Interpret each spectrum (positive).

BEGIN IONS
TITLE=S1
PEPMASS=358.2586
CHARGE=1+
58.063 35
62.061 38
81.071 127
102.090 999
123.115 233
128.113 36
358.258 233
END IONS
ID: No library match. Tentative formulas, best first: C19H36NO5+ (score 0.17, explains 41%). Fragments with one fitting formula: 102.090 C5H12NO+. RT 969 s.

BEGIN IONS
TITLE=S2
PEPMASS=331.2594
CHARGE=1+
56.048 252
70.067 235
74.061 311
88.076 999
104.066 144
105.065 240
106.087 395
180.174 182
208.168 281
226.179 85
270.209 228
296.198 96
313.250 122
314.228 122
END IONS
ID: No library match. No formula scored well. Fragments with one fitting formula: 105.065 C3H9N2O2+, 88.076 C4H10NO+. RT 1007 s.

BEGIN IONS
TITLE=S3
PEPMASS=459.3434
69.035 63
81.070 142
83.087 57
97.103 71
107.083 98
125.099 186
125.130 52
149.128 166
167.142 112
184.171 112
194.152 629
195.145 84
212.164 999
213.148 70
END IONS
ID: Ion formula probably C24H47N2O6+. RT 1057 s.
Peak formulas, by exact mass: m/z 213.148 C12H21O3+ | m/z 212.164 C12H22NO2+ | m/z 194.152 C12H20NO+ | m/z 167.142 C11H19O+ | m/z 149.128 C6H17N2O2+ | m/z 81.070 C6H9+

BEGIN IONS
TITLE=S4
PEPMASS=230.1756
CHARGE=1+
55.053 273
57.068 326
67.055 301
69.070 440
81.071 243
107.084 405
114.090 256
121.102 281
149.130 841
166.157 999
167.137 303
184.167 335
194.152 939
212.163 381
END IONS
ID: Ion formula probably C12H24NO3+. The call may need more than this one scan. RT 1058 s.
Peak formulas, by exact mass: m/z 212.163 C12H22NO2+ loss of H2O | m/z 194.152 C12H20NO+ loss of 2 H2O | m/z 166.157 C11H20N+ loss of CH2O2 + H2O | m/z 114.090 C6H12NO+ | m/z 107.084 C8H11+ | m/z 69.070 C5H9+ | m/z 55.053 C4H7+
Candidates for C12H23NO3 [M+H]+, with the chance of each: 0.11 12-amino-12-oxododecanoic acid, NC(=O)CCCCCCCCCCC(=O)O (in silico) | 0.89 none of these

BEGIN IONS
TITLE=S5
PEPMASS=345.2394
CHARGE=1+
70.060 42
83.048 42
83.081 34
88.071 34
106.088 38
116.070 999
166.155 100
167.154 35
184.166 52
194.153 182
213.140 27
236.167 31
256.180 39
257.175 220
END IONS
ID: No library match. Tentative formulas, best first: C17H33N2O5+ (score 0.20, explains 37%). Fragments with one fitting formula: 116.070 C5H10NO2+. RT 1062 s.

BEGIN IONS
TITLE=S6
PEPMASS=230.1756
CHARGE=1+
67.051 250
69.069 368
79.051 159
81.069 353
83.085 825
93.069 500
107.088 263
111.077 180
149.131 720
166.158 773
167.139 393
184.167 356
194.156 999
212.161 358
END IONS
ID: Ion formula C12H24NO3+; adduct and structure open. Another ion of the same compound would help confirm this. RT 1070 s.

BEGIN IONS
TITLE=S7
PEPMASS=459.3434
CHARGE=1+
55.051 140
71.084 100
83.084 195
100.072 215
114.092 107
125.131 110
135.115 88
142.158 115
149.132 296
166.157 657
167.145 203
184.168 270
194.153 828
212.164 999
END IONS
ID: Ion formula probably C24H47N2O6+. RT 1070 s.
Peak formulas, by exact mass: m/z 212.164 C12H22NO2+ | m/z 194.153 C12H20NO+ | m/z 184.168 C11H22NO+ | m/z 166.157 C11H20N+ | m/z 149.132 C11H17+ | m/z 142.158 C9H20N+ | m/z 83.084 C6H11+

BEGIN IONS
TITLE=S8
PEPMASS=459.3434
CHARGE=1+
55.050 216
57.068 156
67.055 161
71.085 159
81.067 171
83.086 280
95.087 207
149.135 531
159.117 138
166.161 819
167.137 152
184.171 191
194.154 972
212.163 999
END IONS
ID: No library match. No formula scored well. Fragments with one fitting formula: 71.085 C5H11+. RT 1082 s.

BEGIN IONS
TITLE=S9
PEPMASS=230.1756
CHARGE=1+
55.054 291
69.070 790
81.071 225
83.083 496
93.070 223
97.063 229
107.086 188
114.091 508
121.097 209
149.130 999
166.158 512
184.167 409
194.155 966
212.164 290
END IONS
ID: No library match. No formula scored well. Neutral losses: H2O to 212.164, CH2O2 + H2O to 166.158. Fragments with one fitting formula: 166.158 C11H20N+, 114.091 C6H12NO+, 69.070 C5H9+, 55.054 C4H7+. RT 1084 s.

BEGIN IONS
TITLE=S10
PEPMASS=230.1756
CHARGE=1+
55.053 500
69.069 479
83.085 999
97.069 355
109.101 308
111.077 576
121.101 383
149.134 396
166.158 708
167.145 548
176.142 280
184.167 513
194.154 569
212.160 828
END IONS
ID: Ion formula probably C12H24NO3+. The call may need more than this one scan. RT 1097 s.
Peak formulas, by exact mass: m/z 194.154 C12H20NO+ loss of 2 H2O | m/z 176.142 C12H18N+ loss of 3 H2O | m/z 166.158 C11H20N+ loss of CH2O2 + H2O | m/z 121.101 C9H13+ | m/z 109.101 C8H13+ | m/z 83.085 C6H11+ | m/z 69.069 C5H9+ | m/z 55.053 C4H7+
Candidates for C12H23NO3 [M+H]+, with the chance of each: 0.13 12-amino-12-oxododecanoic acid, NC(=O)CCCCCCCCCCC(=O)O (in silico) | 0.87 none of these

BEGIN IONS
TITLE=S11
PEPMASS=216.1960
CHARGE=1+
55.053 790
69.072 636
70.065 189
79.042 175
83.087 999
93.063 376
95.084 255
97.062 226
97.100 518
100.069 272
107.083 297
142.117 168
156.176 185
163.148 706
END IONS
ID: Ion formula C12H26NO2+; adduct and structure open. A better scan would help confirm this. RT 1098 s.

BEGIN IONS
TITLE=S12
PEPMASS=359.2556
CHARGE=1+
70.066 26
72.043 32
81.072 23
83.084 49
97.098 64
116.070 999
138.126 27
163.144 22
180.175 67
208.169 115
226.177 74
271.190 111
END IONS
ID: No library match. Tentative formulas, best first: C18H35N2O5+ (score 0.11, explains 41%). Fragments with one fitting formula: 116.070 C5H10NO2+. RT 1184 s.

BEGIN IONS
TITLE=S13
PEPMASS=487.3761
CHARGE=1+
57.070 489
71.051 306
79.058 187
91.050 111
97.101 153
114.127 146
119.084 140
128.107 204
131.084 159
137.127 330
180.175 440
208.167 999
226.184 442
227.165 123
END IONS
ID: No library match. No formula scored well. Fragments with one fitting formula: 128.107 C7H14NO+, 97.101 C7H13+. RT 1197 s.

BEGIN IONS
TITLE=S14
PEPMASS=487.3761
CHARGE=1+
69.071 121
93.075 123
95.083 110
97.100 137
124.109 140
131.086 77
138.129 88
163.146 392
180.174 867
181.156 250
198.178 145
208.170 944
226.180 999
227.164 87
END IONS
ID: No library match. No formula scored well. RT 1199 s.

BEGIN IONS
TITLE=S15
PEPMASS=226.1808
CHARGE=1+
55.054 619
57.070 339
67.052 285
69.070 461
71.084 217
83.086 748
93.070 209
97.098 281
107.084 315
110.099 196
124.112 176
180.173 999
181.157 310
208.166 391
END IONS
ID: Ion formula probably C13H24NO2+. The call may need more than this one scan. RT 1205 s.
Peak formulas, by exact mass: m/z 181.157 C12H21O+ loss of CH3NO | m/z 124.112 C8H14N+ | m/z 107.084 C8H11+ | m/z 93.070 C7H9+ | m/z 83.086 C6H11+ | m/z 71.084 C5H11+ | m/z 69.070 C5H9+ | m/z 57.070 C4H9+ | m/z 55.054 C4H7+

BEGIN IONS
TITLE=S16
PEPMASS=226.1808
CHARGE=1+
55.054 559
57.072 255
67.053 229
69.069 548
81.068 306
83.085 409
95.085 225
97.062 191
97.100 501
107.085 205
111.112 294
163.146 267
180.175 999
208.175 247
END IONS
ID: Ion formula probably C13H24NO2+. The call may need more than this one scan. RT 1207 s.
Peak formulas, by exact mass: m/z 180.175 C12H22N+ loss of CH2O2 | m/z 107.085 C8H11+ | m/z 97.100 C7H13+ | m/z 95.085 C7H11+ | m/z 83.085 C6H11+ | m/z 69.069 C5H9+ | m/z 67.053 C5H7+ | m/z 55.054 C4H7+

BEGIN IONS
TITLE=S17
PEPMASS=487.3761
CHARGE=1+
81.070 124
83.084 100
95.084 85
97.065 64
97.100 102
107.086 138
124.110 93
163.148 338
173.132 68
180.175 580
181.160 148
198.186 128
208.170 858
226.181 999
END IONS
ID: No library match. No formula scored well. Fragments with one fitting formula: 173.132 C13H17+, 97.065 C6H9O+, 81.070 C6H9+. RT 1213 s.

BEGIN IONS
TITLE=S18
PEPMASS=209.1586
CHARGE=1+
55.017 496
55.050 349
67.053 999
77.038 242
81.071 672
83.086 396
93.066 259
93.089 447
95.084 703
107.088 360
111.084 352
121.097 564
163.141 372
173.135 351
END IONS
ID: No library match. No formula scored well. Neutral losses: 2 H2O to 173.135. Fragments with one fitting formula: 121.097 C4H13N2O2+. RT 1214 s.

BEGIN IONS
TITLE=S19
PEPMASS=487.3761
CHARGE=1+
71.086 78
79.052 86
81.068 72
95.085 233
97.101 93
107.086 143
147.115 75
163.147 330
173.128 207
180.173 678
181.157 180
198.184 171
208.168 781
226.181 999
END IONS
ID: Ion formula probably C26H51N2O6+. RT 1227 s.
Peak formulas, by exact mass: m/z 208.168 C13H22NO+ | m/z 198.184 C12H24NO+ | m/z 181.157 C12H21O+ | m/z 180.173 C12H22N+ | m/z 173.128 C8H17N2O2+ | m/z 163.147 C12H19+ | m/z 147.115 C11H15+ | m/z 97.101 C7H13+ | m/z 95.085 C7H11+ | m/z 71.086 C5H11+

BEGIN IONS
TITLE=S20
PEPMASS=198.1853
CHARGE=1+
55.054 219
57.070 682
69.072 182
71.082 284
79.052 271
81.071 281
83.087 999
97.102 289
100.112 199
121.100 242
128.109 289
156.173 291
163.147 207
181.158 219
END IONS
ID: Ion formula probably C12H24NO+. The call may need more than this one scan. RT 1232 s.

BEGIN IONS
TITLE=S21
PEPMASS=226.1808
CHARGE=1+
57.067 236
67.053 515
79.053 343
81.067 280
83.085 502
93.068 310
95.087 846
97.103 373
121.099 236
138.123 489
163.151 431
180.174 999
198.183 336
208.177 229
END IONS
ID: Ion formula probably C13H24NO2+. The call may need more than this one scan. Much of the strong signal is not assigned to this ion. RT 1233 s.

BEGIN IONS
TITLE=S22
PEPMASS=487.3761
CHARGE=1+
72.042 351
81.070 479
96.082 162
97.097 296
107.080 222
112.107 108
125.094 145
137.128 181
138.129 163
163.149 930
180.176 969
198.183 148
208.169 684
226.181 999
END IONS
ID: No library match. No formula scored well. Fragments with one fitting formula: 81.070 C6H9+. RT 1239 s.

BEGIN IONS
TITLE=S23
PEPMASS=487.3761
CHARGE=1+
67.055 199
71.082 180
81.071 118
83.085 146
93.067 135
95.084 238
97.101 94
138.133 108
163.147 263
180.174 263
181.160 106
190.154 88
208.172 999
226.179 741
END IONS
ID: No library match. No formula scored well. Fragments with one fitting formula: 163.147 C12H19+, 97.101 C7H13+, 83.085 C6H11+. RT 1240 s.

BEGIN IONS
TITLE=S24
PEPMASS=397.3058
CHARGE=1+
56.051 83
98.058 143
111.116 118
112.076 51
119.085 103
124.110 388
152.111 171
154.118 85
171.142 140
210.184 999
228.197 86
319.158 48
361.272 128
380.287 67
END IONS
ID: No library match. No formula scored well. Fragments with one fitting formula: 119.085 C9H11+, 112.076 C6H10NO+, 111.116 C8H15+. RT 1299 s.

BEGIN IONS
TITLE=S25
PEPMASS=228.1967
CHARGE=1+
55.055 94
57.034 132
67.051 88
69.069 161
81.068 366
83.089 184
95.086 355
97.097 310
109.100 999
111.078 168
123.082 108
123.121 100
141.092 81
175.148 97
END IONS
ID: Ion formula probably C13H26NO2+. The call may need more than this one scan. Much of the strong signal is not assigned to this ion. RT 1303 s.

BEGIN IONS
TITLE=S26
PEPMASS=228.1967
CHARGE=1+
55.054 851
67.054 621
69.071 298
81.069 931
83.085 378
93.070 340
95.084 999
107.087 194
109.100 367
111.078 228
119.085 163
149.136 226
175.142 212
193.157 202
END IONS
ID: Ion formula probably C13H26NO2+. The call may need more than this one scan. RT 1314 s.
Peak formulas, by exact mass: m/z 119.085 C9H11+ | m/z 95.084 C7H11+ | m/z 93.070 C7H9+ | m/z 83.085 C6H11+ | m/z 81.069 C6H9+ | m/z 67.054 C5H7+ | m/z 55.054 C4H7+

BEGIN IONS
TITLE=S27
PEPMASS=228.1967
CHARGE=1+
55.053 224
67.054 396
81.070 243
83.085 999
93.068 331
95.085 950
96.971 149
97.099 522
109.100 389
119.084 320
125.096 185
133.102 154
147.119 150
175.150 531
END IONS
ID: Ion formula probably C13H26NO2+. The call may need more than this one scan. RT 1314 s.
Peak formulas, by exact mass: m/z 125.096 C8H13O+ | m/z 119.084 C9H11+ | m/z 109.100 C8H13+ | m/z 95.085 C7H11+ | m/z 83.085 C6H11+ | m/z 81.070 C6H9+ | m/z 67.054 C5H7+ | m/z 55.053 C4H7+

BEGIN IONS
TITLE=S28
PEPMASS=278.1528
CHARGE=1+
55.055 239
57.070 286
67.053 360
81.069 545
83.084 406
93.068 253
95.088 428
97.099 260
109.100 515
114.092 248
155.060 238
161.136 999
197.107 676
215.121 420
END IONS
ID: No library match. No formula scored well. Fragments with one fitting formula: 109.100 C8H13+. RT 1319 s.

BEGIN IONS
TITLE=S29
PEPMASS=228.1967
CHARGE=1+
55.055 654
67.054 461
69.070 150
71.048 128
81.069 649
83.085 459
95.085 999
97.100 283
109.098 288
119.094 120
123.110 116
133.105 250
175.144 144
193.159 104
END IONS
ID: Ion formula C13H26NO2+; adduct and structure open. A better scan would help confirm this. RT 1327 s.
Peak formulas, by exact mass: m/z 193.159 C13H21O+ loss of H2O + NH3 | m/z 95.085 C7H11+ | m/z 83.085 C6H11+ | m/z 81.069 C6H9+ | m/z 69.070 C5H9+ | m/z 67.054 C5H7+

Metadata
Source: Vibrio cholerae
Acquired on: 6530A Q-TOF LC/MS
Preparation in this study: Cells washed with PBS, extracted with methanol:acetonitrile:ethyl acetate (1:1:1) by sonication, resuspended in water:acetonitrile 80:20. Nano-LC C18 with Q-TOF 6530 in positive mode, data-dependent MS2.
Medium: Lysogeny Broth
Strain: O1 El Tor A1552 smooth variant
Study: Vibrio cholerae in planktonic and biofilm growth modes exposed to Ag nanoparticles
